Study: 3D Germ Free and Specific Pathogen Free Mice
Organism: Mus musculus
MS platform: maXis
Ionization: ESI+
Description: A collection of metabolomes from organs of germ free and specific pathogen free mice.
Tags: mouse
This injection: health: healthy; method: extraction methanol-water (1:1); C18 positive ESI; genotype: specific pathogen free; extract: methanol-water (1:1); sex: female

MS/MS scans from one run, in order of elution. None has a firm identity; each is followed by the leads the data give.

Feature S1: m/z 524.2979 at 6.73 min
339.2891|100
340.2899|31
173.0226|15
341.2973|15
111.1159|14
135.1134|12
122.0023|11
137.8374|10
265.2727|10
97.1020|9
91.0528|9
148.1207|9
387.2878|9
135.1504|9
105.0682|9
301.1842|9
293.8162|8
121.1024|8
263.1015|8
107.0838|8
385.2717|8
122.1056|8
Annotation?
Best ion formula, uncertain: C24H47NO9P+. Likely class: Glycerophospholipids. Estimated probability 0.87.
Peaks:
- m/z 385.2717 C18H42O6P+
- m/z 339.2891 C21H39O3+
- m/z 111.1159 C8H15+
- m/z 97.1020 C7H13+

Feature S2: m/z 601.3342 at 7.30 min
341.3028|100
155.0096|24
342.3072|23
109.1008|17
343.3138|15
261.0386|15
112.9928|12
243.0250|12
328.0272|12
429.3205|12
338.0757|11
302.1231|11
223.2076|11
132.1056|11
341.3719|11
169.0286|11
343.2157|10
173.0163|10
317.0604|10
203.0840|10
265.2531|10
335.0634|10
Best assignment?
Ion formula C27H54O12P+; adduct and structure open. This scan alone may not settle the call.

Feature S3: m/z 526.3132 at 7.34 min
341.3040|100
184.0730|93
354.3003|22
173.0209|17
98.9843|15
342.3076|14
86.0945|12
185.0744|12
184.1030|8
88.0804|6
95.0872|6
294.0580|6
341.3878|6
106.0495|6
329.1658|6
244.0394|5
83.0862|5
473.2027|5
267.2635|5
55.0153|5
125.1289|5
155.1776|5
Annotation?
Likely the lipid LPS 18:0 (C24H48NO9P, [M+H]+). Estimated probability 0.74.
Peaks:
- m/z 354.3003 C21H40NO3+
- m/z 341.3040 C21H41O3+
- m/z 184.0730 C5H15NO4P+
- m/z 173.0209 C3H10O6P+
- m/z 106.0495 C3H8NO3+
- m/z 98.9843 H4O4P+
- m/z 83.0862 C6H11+

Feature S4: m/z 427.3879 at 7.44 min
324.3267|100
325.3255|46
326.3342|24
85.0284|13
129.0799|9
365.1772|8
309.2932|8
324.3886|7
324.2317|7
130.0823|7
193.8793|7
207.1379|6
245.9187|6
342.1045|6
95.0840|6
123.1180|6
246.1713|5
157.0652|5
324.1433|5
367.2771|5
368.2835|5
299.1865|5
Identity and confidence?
Best ion formula, uncertain: C25H51N2O3+. Estimated probability 0.55.
Peaks:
- m/z 324.3267 C21H42NO+
- m/z 207.1379 C13H19O2+
- m/z 85.0284 C4H5O2+
Candidates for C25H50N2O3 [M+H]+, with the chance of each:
- carboxymethyl-dimethyl-[3-(octadecanoylamino)propyl]azanium, CCCCCCCCCCCCCCCCCC(=O)NCCC[N+](C)(C)CC(=O)[O-], p=20%
- CC(C)CCCCCCCCCCCCCCC(=O)NCCC[N+](C)(C)CC(=O)[O-], p=5%
- not listed, p=75%

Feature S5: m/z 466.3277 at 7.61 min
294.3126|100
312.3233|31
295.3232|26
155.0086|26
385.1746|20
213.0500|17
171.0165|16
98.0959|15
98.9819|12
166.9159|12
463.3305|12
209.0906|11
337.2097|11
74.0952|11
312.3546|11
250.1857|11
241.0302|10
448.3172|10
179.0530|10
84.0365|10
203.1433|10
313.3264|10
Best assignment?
Ion formula C23H49NO6P+; adduct and structure open.

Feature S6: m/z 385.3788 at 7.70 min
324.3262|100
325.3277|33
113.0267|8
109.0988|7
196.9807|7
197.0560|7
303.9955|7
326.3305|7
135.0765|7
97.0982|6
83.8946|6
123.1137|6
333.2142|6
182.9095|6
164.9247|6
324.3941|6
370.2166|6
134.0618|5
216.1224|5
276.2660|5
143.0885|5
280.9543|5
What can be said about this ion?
Best ion formula, uncertain: C23H49N2O2+. Estimated probability 0.54.
Peaks:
- m/z 324.3262 C21H42NO+
Candidates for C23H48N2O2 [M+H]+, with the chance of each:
- N,N-dimethyl-3-(octadecanoylamino)propan-1-amine oxide, CCCCCCCCCCCCCCCCCC(=O)NCCC[N+](C)(C)[O-], p=13%
- not listed, p=87%

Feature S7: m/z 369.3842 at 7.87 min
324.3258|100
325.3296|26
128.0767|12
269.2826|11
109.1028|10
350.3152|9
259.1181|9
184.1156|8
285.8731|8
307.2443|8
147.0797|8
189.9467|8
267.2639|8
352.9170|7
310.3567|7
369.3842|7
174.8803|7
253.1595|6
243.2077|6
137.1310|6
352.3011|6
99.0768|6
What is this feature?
Best ion formula, uncertain: C23H49N2O+. Estimated probability 0.85.
Peaks:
- m/z 369.3842 C23H49N2O+ (precursor)
- m/z 324.3258 C21H42NO+
- m/z 269.2826 C18H37O+
Candidates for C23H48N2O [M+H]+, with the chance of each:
- Stearamidopropyl dimethylamine, CCCCCCCCCCCCCCCCCC(=O)NCCCN(C)C, p=46%
- N-[3-(dimethylamino)propyl]-16-methylheptadecanamide, CC(C)CCCCCCCCCCCCCCC(=O)NCCCN(C)C, p=15%
- not listed, p=39%

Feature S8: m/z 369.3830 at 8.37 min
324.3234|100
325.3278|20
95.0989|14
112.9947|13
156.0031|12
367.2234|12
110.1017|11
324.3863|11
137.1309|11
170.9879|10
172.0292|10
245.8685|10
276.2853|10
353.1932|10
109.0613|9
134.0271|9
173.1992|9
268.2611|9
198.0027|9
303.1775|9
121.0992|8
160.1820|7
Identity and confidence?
Best ion formula, uncertain: C23H49N2O+.

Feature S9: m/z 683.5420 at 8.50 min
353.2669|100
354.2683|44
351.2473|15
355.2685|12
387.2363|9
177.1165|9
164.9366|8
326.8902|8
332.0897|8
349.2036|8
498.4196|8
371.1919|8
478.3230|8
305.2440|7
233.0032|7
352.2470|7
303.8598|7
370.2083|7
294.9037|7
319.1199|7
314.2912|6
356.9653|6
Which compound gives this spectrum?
Best ion formula, uncertain: C38H76NaO8+. This scan alone may not settle the call. Estimated probability 0.90.
Peaks:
- m/z 387.2363 C18H36NaO7+
- m/z 305.2440 C18H34NaO2+

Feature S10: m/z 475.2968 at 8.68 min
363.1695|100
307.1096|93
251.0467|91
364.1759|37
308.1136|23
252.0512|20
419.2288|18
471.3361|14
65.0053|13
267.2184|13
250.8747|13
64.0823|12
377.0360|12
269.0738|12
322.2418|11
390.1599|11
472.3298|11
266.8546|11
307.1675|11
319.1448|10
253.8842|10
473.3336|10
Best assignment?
Best ion formula, uncertain: C28H44O4P+.

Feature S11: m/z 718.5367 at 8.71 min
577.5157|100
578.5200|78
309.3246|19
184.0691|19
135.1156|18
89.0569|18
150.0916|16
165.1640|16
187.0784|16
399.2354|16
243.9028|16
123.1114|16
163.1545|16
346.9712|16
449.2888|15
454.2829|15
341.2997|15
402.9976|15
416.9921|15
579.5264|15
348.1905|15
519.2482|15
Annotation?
Ion formula C39H77NO8P+; adduct and structure open.

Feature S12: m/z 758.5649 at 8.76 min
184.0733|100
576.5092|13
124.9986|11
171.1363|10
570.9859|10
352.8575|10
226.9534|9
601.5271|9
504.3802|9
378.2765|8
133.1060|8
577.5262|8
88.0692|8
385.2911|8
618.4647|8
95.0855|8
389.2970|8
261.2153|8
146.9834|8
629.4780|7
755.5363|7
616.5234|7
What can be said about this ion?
Likely the lipid PC 34:2 (C42H80NO8P, [M+H]+). Estimated probability 0.77.
Peaks:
- m/z 576.5092 C33H71NO4P+
- m/z 504.3802 C27H55NO5P+
- m/z 385.2911 C29H37+
- m/z 378.2765 C19H41NO4P+
- m/z 184.0733 C5H15NO4P+
- m/z 146.9834 C4H4O4P+
- m/z 95.0855 C7H11+

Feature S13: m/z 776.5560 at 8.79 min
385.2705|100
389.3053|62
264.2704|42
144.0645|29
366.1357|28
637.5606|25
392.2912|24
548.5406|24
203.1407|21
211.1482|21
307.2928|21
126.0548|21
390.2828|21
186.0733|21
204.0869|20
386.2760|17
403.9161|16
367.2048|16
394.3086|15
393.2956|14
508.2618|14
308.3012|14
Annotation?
A weak lead: PE O-40:7, C45H78NO7P, [M+H]+. Estimated probability 0.57.
Peaks:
- m/z 548.5406 C36H70NO2+
- m/z 392.2912 C20H43NO4P+
- m/z 389.3053 C25H41O3+
- m/z 385.2705 C18H42O6P+
- m/z 211.1482 C16H19+
- m/z 144.0645 C6H10NO3+
- m/z 126.0548 C6H8NO2+

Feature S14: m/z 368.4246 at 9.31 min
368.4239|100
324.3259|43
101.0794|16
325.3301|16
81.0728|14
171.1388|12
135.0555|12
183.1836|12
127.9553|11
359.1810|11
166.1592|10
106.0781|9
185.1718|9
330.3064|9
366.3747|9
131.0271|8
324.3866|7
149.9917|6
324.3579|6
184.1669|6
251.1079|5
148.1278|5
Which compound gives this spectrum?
Best ion formula, uncertain: C25H54N+. This scan alone may not settle the call. Much of the strong signal is not assigned to this ion.

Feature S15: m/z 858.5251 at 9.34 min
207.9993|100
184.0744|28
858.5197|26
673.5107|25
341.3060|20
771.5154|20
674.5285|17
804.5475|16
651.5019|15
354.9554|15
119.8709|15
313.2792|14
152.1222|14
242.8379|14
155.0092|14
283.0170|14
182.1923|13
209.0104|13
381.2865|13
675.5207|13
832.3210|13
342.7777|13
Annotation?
A weak lead: PS 40:6, C46H78NO10P, [M+Na]+. This scan alone may not settle the call. Estimated probability 0.68.
Peaks:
- m/z 858.5197 C46H78NNaO10P+ (precursor)
- m/z 381.2865 C19H41O7+
- m/z 341.3060 C21H41O3+

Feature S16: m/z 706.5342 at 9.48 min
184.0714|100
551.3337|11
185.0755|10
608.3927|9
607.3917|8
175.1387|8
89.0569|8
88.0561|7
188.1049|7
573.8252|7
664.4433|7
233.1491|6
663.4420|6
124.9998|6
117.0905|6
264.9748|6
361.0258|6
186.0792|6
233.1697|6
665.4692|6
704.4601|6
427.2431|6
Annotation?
Best ion formula, uncertain: C38H77NO8P+.

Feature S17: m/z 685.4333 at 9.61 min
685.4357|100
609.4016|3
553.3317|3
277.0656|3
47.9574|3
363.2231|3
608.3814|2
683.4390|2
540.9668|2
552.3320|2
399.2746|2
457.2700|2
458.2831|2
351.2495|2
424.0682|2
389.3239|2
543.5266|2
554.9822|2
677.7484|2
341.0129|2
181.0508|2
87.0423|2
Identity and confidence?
Ion formula C42H63NaO4P+; adduct and structure open. Another ion of the same compound would help confirm this.

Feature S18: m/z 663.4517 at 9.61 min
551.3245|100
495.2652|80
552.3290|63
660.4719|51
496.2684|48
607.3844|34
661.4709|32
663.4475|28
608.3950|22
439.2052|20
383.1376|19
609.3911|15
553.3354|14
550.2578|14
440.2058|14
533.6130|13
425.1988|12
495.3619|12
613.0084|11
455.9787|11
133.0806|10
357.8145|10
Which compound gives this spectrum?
Ion formula C42H64O4P+; adduct and structure open. Much of the strong signal is not assigned to this ion.

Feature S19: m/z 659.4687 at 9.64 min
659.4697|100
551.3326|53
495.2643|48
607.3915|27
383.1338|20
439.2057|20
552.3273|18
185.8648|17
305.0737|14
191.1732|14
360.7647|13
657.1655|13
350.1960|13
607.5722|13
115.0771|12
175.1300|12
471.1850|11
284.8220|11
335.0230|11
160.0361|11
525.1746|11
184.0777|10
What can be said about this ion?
Best ion formula, uncertain: C34H68NaO10+. Another ion of the same compound would help confirm this. Much of the strong signal is not assigned to this ion.

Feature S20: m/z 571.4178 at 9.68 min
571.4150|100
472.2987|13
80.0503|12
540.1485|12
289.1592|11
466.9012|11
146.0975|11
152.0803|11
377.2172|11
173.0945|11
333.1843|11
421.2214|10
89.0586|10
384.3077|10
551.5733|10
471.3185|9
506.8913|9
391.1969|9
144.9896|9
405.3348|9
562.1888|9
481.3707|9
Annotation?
Best ion formula, uncertain: C30H60NaO8+.

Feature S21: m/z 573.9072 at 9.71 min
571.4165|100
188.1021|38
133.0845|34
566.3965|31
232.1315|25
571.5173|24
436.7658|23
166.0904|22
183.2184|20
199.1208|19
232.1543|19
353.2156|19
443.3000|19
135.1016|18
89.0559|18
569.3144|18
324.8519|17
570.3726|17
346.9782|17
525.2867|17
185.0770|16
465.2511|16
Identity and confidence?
Small ions: 135.1016 C6H15O3+.

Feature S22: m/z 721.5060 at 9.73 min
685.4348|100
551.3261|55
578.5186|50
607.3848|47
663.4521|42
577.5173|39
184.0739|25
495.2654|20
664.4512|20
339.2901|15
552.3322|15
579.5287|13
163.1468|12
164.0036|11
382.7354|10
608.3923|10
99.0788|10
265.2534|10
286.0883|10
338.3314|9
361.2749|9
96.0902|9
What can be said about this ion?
Best ion formula, uncertain: C44H70N2O4P+. Another ion of the same compound would help confirm this.
